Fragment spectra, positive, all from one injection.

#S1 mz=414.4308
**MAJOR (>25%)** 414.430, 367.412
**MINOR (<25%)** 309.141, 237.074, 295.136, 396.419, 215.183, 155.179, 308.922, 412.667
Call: Tentative composition C26H56NO2+. This scan alone may not settle the call. Retention time: 8.2 min.

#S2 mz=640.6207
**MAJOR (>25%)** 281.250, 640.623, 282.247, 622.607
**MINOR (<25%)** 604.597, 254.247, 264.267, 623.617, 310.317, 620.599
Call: Tentative composition C40H82NO4+. Retention time: 9.8 min.

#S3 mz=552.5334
**MAJOR (>25%)** 310.312 [C20H40NO+], 282.276, 314.304 [C19H40NO2+], 297.294
**MINOR (<25%)** 296.297 [C19H38NO+], 268.261 [C17H34NO+], 552.539 [C35H70NO3+ precursor], 550.629, 175.131, 328.322 [C20H42NO2+]
Call: Tentative composition C35H70NO3+. Confidence 0.81. Retention time: 9.1 min.

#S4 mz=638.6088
**MAJOR (>25%)** 236.237 [C16H30N+], 620.593 [C40H78NO3+ loss of H2O], 250.249, 254.247 [C16H32NO+], 622.613, 237.242, 621.590, 602.586 [C40H76NO2+ loss of 2 H2O], 281.246 [C18H33O2+]
**MINOR (<25%)** 638.618
Call: Likely the lipid Cer 40:1;O3 (C40H79NO4, [M+H]+). Confidence 0.74. Retention time: 9.7 min.

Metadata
Acquired on: maXis
Preparation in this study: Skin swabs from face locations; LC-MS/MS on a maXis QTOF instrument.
Run type: pooled QC
Data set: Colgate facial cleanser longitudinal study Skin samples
Tags: Facial cleanser, skin, temporal
